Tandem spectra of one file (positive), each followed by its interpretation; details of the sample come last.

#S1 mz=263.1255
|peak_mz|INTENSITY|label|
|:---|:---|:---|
|81.070|23|C6H9+|
|105.070|29|C8H9+|
|107.086|27|C8H11+|
|119.086|54|C9H11+|
|121.065|21|C8H9O+|
|122.071|50||
|122.096|24||
|123.080|24|C8H11O+|
|131.086|22|C10H11+|
|133.102|28|C10H13+|
|135.080|27|C9H11O+|
|143.086|52|C11H11+|
|145.101|23|C11H13+|
|147.080|45|C10H11O+|
|147.117|26|C11H15+|
|157.102|63|C12H13+|
|159.080|28|C11H11O+|
|159.117|47|C12H15+|
|161.096|56|C11H13O+|
|163.075|21|C10H11O2+|
|163.112|22|C11H15O+|
|171.117|58|C13H15+ (loss of H5NaO4)|
|173.133|50||
|175.112|48|C12H15O+ (loss of CH5NaO3)|
|189.091|27|C12H13O2+ (loss of CH7NaO2)|
|189.127|48|C13H17O+ (loss of H3NaO3)|
|199.112|24||
|203.107|86|C13H15O2+ (loss of H5NaO2)|
|203.144|20||
|217.124|91||
|217.159|45||
|227.107|19||
|231.066|46||
|245.118|69||
|245.154|74||
|263.126|999|C13H20NaO4+ precursor|
Tentative composition C13H20NaO4+. The call may need more than this one scan. Elutes at 388 s.

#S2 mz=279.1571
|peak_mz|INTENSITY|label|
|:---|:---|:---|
|93.070|41|C7H9+|
|95.086|38|C7H11+|
|105.070|42|C8H9+|
|107.086|22|C8H11+|
|109.065|33|C7H9O+|
|119.086|59|C9H11+|
|121.101|35|C9H13+|
|123.080|47|C8H11O+|
|135.081|50|C9H11O+|
|145.102|59|C11H13+|
|147.081|32|C10H11O+|
|149.024|39||
|149.096|38|C10H13O+|
|157.102|22|C12H13+|
|159.081|41|C11H11O+|
|159.117|66|C12H15+|
|161.133|45|C12H17+|
|163.075|20||
|163.112|20|C11H15O+|
|173.133|50|C13H17+|
|175.112|43|C12H15O+|
|177.091|32|C11H13O2+|
|187.112|40|C13H15O+ (loss of CH9NaO3)|
|201.128|46|C14H17O+ (loss of H7NaO3)|
|204.044|40||
|205.123|43|C13H17O2+ (loss of CH7NaO2)|
|215.143|65||
|219.057|21||
|219.102|21||
|219.139|53|C14H19O2+ (loss of H5NaO2)|
|221.117|30||
|233.153|73||
|243.138|37||
|261.111|38||
|261.148|123||
|279.157|999|C14H24NaO4+ precursor|
Tentative composition C14H24NaO4+. The call may need more than this one scan. Elutes at 389 s.

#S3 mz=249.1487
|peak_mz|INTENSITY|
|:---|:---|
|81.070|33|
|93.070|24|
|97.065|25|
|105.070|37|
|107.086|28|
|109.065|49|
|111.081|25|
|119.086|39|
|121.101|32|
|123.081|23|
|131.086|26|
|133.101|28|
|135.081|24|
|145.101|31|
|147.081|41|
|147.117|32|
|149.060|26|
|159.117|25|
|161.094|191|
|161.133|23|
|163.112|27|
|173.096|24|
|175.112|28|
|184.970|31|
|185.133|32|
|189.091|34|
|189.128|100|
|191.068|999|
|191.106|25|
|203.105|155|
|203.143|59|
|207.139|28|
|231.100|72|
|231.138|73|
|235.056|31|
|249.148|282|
The ion is C15H21O3+. Much of the strong signal is not assigned to this ion. Elutes at 390 s.

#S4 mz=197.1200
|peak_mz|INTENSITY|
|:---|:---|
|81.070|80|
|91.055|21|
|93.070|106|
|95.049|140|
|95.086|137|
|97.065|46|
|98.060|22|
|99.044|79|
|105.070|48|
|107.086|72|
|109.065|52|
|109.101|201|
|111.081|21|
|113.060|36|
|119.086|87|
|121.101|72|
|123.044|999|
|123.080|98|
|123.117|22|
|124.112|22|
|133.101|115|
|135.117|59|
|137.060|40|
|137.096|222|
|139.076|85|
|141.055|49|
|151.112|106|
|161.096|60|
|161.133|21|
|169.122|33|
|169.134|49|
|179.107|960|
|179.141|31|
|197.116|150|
No confident match or formula. Elutes at 399 s.

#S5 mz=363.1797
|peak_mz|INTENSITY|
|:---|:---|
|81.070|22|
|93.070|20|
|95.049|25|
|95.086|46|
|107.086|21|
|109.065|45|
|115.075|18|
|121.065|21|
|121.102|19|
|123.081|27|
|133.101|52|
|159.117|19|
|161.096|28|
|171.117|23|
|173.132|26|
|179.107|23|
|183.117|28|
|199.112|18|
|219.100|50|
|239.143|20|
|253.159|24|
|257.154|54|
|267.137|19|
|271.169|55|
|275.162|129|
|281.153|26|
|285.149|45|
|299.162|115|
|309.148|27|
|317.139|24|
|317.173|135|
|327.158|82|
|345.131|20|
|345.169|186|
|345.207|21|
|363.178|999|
Mass differences fit H2O to 345.169, 2 H2O to 327.158, 3 H2O to 309.148, C6H12O6 to 183.117. Low-mass fragments fit 173.132 C13H17+, 171.117 C13H15+, 159.117 C12H15+, 133.101 C10H13+, 123.081 C8H11O+, 121.102 C9H13+, 121.065 C8H9O+, 115.075 C6H11O2+, 109.065 C7H9O+, 107.086 C8H11+, 95.086 C7H11+, 95.049 C6H7O+, 93.070 C7H9+, 81.070 C6H9+. Elutes at 399 s.

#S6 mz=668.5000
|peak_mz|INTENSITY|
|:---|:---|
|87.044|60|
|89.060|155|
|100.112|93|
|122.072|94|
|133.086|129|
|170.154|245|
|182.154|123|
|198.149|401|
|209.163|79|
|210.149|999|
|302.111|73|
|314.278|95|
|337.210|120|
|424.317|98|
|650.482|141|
Low-mass fragments fit 170.154 C10H20NO+, 133.086 C6H13O3+, 122.072 C6H8N3+, 100.112 C6H14N+, 89.060 C4H9O2+, 87.044 C4H7O2+. Often a marker: 89.060 (polyethylene glycol unit); isomers are possible. Elutes at 402 s.

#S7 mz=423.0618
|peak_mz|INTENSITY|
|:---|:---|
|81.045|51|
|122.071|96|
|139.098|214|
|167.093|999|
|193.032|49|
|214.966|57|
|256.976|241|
Low-mass fragments fit 167.093 C7H11N4O+, 139.098 C6H11N4+, 122.071 C6H8N3+, 81.045 C4H5N2+. Elutes at 404 s.

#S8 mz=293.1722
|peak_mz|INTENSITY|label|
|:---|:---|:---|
|83.049|23|C5H7O+|
|97.065|14|C6H9O+|
|105.070|24|C8H9+|
|107.086|34|C8H11+|
|109.065|26|C7H9O+|
|109.101|26|C8H13+|
|119.086|34|C9H11+|
|121.101|28|C9H13+|
|123.080|48|C8H11O+|
|131.086|14|C10H11+|
|135.081|13|C9H11O+|
|145.102|32|C11H13+|
|147.081|14|C10H11O+|
|155.069|34|C6H12NaO3+|
|159.117|25|C12H15+|
|171.117|25|C13H15+|
|173.097|30|C12H13O+|
|173.133|27|C13H17+|
|177.091|26||
|187.112|33|C13H15O+|
|187.149|29|C14H19+|
|193.124|13||
|215.108|13||
|215.144|30|C15H19O+ (loss of H7NaO3)|
|219.139|23|C14H19O2+ (loss of CH7NaO2)|
|229.123|33||
|229.160|41||
|233.117|35||
|233.154|21|C15H21O2+ (loss of H5NaO2)|
|235.131|170|C12H20NaO3+ (loss of C3H6O)|
|247.133|37||
|247.170|28||
|257.155|37||
|275.129|45||
|275.165|104||
|293.173|999|C15H26NaO4+ precursor|
Tentative composition C15H26NaO4+. Elutes at 407 s.

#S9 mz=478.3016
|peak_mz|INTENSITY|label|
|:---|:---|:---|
|87.044|792|C4H7O2+|
|89.060|392|C4H9O2+|
|91.054|999|C7H7+|
|131.070|117|C6H11O3+|
|133.086|214|C6H13O3+|
|140.069|73||
|175.097|78|C8H15O4+|
|177.112|52|C8H17O4+|
|246.767|46||
|461.275|94|C23H41O9+ (loss of NH3)|
Tentatively OCCOCCOCCOCCOCCOCCOCCOCCOCc1ccccc1 (C23H40O9, [M+NH4]+). Likely class: Benzene and substituted derivatives. Elutes at 409 s.
Structure candidates for C23H40O9 [M+NH4]+, most likely first: OCCOCCOCCOCCOCCOCCOCCOCCOCc1ccccc1 (63%); OCCOCCOCCOCCOCCOCCOCCOCC(O)Cc1ccccc1 (3%); not listed (34%)

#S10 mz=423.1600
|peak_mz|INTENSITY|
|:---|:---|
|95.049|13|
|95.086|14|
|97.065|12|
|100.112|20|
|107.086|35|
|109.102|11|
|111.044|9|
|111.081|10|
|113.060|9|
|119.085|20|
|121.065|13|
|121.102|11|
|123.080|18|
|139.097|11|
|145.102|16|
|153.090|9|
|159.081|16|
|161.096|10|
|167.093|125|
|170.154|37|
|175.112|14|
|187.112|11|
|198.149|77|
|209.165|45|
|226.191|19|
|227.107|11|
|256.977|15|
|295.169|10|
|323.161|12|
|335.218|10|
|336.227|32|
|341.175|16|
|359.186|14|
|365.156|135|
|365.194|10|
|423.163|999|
Low-mass fragments fit 170.154 C10H20NO+, 167.093 C7H11N4O+, 145.102 C11H13+, 123.080 C8H11O+, 121.102 C9H13+, 121.065 C8H9O+, 119.085 C9H11+, 113.060 C6H9O2+, 111.081 C7H11O+, 109.102 C8H13+, 107.086 C8H11+, 100.112 C6H14N+, 97.065 C6H9O+, 95.086 C7H11+, 95.049 C6H7O+. Ranked ion formulas (unconfirmed): C21H23N6O2S+ 0.10; C19H25FN4O4P+ 0.08. Elutes at 409 s.

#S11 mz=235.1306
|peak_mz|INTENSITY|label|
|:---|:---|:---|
|81.070|150|C6H9+|
|91.054|41|C7H7+|
|93.070|46|C7H9+|
|95.086|76|C7H11+|
|105.070|133|C8H9+|
|107.086|124|C8H11+|
|109.065|38|C7H9O+|
|109.101|145|C8H13+|
|119.086|195|C9H11+|
|121.101|53|C9H13+|
|123.044|41|C7H7O2+|
|123.081|32|C8H11O+|
|131.086|76|C10H11+|
|133.101|183|C10H13+|
|135.081|42|C9H11O+|
|137.096|40|C9H13O+ (loss of C3H7NaO2)|
|143.085|55|C11H11+ (loss of CH9NaO3)|
|147.081|38|C10H11O+ (loss of C2H9NaO2)|
|147.117|90|C11H15+ (loss of CH5NaO3)|
|149.096|36|C10H13O+ (loss of C2H7NaO2)|
|157.102|239|C12H13+ (loss of H7NaO3)|
|159.117|119|C12H15+ (loss of H5NaO3)|
|161.096|70|C11H13O+ (loss of CH7NaO2)|
|171.117|100||
|173.133|65||
|175.112|100|C12H15O+ (loss of H5NaO2)|
|175.148|524||
|177.128|55|C12H17O+ (loss of H3NaO2)|
|189.092|37||
|189.127|71||
|189.164|43||
|199.148|123||
|203.107|36||
|217.124|71||
|217.159|146||
|235.131|999|C12H20NaO3+ precursor|
Tentative composition C12H20NaO3+. Elutes at 410 s.

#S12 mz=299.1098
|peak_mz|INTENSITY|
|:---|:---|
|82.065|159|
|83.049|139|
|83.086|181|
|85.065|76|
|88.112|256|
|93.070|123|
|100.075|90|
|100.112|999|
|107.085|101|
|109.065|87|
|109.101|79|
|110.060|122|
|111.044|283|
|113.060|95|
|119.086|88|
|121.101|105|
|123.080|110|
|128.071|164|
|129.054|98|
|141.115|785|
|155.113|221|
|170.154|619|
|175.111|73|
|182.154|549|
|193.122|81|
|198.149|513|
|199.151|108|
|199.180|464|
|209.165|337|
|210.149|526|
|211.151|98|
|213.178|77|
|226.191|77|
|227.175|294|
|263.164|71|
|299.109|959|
Tentative composition C12H20NaO7+. This ion alone may not settle the call. Much of the strong signal is not assigned to this ion. Elutes at 411 s.

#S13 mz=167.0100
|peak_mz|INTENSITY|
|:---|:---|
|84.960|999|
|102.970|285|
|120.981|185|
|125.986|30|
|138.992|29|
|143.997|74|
Probably not a sample metabolite as such: calcium adduct ion, CaC3H8N2O2Na+. Elutes at 412 s.

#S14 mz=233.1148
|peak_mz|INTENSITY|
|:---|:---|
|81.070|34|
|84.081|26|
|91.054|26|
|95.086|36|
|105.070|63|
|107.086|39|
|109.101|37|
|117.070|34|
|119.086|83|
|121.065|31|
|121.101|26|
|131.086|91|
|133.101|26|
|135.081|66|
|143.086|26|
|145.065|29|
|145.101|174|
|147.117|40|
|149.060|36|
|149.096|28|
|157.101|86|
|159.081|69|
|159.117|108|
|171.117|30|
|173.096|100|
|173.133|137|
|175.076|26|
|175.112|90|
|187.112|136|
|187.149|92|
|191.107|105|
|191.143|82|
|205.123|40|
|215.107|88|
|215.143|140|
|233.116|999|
Low-mass fragments fit 149.096 C10H13O+, 147.117 C11H15+, 135.081 C9H11O+, 133.101 C10H13+, 121.101 C9H13+, 121.065 C8H9O+, 119.086 C9H11+, 109.101 C8H13+, 107.086 C8H11+, 105.070 C8H9+, 95.086 C7H11+, 91.054 C7H7+, 84.081 C5H10N+, 81.070 C6H9+. Often a marker: 84.081 (lysine or pipecolate immonium); isomers are possible. Elutes at 413 s.

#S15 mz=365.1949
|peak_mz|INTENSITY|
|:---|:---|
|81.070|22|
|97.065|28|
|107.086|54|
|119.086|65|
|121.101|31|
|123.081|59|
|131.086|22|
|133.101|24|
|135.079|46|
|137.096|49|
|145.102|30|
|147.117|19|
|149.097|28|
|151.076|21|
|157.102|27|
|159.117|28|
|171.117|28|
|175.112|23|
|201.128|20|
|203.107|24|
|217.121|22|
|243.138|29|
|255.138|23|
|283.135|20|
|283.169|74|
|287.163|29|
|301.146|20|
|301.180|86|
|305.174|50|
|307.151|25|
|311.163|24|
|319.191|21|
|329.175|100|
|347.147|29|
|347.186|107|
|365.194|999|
Mass differences fit H2O to 347.186, 2 H2O to 329.175, 3 H2O to 311.163, C2H4O2 to 305.174. Ranked ion formulas (unconfirmed): C20H29O6+ 0.83. If right, neutral C20H28O6, [M+H]+. If C20H29O6+: assigned ions: 347.186 C20H27O5+, 329.175 C20H25O4+, 319.191 C19H27O4+, 305.174 C18H25O4+, 301.180 C19H25O3+, 283.169 C19H23O2+, 255.138 C17H19O2+, 243.138 C16H19O2+, 203.107 C13H15O2+, 201.128 C14H17O+, 175.112 C12H15O+, 171.117 C13H15+, 159.117 C12H15+, 157.102 C12H13+, 151.076 C9H11O2+, 149.097 C10H13O+, 147.117 C11H15+, 145.102 C11H13+, 137.096 C9H13O+, 133.101 C10H13+, 131.086 C10H11+, 123.081 C8H11O+, 121.101 C9H13+, 119.086 C9H11+, 107.086 C8H11+, 97.065 C6H9O+, 81.070 C6H9+. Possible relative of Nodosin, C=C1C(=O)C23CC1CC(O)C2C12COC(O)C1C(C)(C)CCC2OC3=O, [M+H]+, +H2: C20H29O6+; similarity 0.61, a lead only. Elutes at 414 s.

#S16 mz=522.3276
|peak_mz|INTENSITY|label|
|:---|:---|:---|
|87.044|999|C4H7O2+|
|89.060|443|C4H9O2+|
|91.054|903|C7H7+ benzyl/tropylium|
|93.031|28||
|117.070|57|C9H9+|
|117.091|46|C6H13O2+|
|122.072|63||
|131.070|205|C6H11O3+|
|133.086|383|C6H13O3+|
|140.069|57||
|175.097|59|C8H15O4+|
|177.112|125|C8H17O4+|
|181.811|31||
|198.150|30||
|206.765|35||
|364.173|33||
|372.104|35||
|391.220|31||
|447.657|35||
|522.331|47|C25H48NO10+ precursor|
Likely OCCOCCOCCOCCOCCOCCOCCOCCOCCOCc1ccccc1 (C25H44O10, [M+NH4]+). Likely class: Benzene and substituted derivatives. Elutes at 415 s.
Structure candidates for C25H44O10 [M+NH4]+, most likely first: OCCOCCOCCOCCOCCOCCOCCOCCOCCOCc1ccccc1 (73%); not listed (27%)

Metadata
Instrument: Q-Exactive
Run details: extract: filtered (DOM); material: culture dissolved organic matter; run type: medium control
Data set: Pseudonitzschia Metabolomes
Keywords: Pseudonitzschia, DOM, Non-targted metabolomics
